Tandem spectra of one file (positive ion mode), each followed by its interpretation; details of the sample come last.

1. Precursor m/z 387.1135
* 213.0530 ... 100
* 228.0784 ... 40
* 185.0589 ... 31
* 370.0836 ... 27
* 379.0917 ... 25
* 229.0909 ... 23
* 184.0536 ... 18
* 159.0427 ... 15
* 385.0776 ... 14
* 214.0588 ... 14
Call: No confident formula. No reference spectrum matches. Retention time: 15.0 min.

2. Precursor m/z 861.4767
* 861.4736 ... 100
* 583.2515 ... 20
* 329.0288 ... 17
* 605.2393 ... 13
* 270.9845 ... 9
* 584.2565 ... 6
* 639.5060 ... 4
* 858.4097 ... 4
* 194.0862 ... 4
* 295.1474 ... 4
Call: No confident formula. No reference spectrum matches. Retention time: 13.9 min.

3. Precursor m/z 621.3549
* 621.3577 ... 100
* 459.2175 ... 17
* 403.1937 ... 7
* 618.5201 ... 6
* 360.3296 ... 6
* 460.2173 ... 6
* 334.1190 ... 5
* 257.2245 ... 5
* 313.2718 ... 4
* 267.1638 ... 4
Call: No confident formula. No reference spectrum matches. Retention time: 11.3 min.

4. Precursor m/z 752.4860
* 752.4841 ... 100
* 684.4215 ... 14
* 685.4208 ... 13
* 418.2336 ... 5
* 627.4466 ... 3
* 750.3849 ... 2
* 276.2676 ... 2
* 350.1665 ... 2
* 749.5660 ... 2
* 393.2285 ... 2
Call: Losses from the precursor: C5H8 to 684.4215. Tentative formulas, best first: C41H71NO9P+, score 0.27. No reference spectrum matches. Retention time: 12.6 min.

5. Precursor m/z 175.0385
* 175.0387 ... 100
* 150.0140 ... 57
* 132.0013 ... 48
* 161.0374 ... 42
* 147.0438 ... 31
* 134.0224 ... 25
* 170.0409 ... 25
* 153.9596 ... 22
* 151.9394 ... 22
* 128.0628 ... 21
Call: Losses from the precursor: CO to 147.0438. No confident formula. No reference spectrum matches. Retention time: 15.0 min.

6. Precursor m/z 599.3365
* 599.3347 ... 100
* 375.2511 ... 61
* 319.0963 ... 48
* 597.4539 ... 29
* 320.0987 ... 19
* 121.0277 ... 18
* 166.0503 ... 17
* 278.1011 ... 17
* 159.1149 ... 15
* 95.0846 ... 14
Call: No confident formula. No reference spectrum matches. Retention time: 11.7 min.

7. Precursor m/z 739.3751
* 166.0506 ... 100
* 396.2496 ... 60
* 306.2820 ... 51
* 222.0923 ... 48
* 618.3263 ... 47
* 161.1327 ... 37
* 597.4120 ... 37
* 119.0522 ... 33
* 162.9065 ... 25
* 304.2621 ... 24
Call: By mass alone: 161.1327 C12H17+. No confident formula. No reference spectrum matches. Retention time: 10.8 min.

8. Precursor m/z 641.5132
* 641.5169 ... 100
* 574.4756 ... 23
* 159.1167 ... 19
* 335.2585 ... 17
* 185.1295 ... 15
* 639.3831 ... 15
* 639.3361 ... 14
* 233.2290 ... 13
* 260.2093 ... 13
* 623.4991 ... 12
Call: Best ion formula, uncertain: C41H69O5+. Retention time: 12.5 min.

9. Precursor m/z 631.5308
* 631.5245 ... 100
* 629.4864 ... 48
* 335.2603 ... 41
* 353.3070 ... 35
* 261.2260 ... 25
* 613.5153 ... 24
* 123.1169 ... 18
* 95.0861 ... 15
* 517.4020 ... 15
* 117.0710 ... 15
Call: By mass alone: 123.1169 C9H15+, 95.0861 C7H11+. No confident formula. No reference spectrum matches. Retention time: 12.3 min.

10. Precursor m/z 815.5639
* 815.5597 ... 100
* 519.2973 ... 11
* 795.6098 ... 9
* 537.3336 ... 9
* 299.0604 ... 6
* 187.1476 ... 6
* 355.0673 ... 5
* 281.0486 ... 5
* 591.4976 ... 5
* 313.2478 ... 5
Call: No confident formula. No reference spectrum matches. Retention time: 13.1 min.

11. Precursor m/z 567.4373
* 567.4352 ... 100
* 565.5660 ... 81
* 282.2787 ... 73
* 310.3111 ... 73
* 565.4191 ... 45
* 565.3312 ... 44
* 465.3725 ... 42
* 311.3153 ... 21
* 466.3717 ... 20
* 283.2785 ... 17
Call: Best ion formula, uncertain: C35H60NaO4+. A better scan would help confirm this. Some main peaks are unassigned, so the spectrum may be mixed. Retention time: 12.7 min.

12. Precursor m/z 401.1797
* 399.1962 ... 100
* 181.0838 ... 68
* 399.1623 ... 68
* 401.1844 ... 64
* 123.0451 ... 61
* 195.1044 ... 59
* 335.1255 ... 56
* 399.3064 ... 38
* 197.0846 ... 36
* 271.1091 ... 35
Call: No confident formula. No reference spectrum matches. Retention time: 13.7 min.

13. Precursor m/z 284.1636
* 181.0878 ... 100 C13H11N+•
* 196.1111 ... 73 C14H14N+ loss of C4H8O2
* 266.1525 ... 27
* 182.0912 ... 20
* 180.0792 ... 19
* 238.1575 ... 16
* 224.1053 ... 9
* 168.0787 ... 9
* 183.0950 ... 8
* 267.2447 ... 7
Call: Composition C18H22NO2+; not identified further. A better scan would help confirm this. Confidence 0.93. Retention time: 10.1 min.

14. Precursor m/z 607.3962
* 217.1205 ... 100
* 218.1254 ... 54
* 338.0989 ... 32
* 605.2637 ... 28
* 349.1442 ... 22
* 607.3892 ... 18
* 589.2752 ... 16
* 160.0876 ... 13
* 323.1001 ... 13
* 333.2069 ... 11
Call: No confident formula. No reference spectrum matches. Retention time: 10.6 min.

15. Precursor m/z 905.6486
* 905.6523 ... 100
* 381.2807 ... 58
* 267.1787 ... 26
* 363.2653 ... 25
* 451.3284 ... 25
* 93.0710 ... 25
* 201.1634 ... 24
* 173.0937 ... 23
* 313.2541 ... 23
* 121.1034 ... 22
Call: No confident formula. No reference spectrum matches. Retention time: 12.1 min.

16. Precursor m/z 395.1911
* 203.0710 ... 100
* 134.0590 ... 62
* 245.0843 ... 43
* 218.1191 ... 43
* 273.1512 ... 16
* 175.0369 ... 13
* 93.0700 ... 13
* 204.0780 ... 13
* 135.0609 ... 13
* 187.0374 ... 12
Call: By mass alone: 93.0700 C7H9+. No confident formula. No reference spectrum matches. Retention time: 11.4 min.

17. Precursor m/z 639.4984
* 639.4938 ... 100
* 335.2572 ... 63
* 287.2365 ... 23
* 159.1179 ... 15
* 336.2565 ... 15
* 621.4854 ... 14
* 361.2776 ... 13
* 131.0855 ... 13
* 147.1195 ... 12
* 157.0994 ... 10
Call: Losses from the precursor: H2O to 621.4854. By mass alone: 131.0855 C10H11+. No confident formula. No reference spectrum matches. Retention time: 12.2 min.

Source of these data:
Species: Citrus sinensis
MS platform: maXis 4G
Preparation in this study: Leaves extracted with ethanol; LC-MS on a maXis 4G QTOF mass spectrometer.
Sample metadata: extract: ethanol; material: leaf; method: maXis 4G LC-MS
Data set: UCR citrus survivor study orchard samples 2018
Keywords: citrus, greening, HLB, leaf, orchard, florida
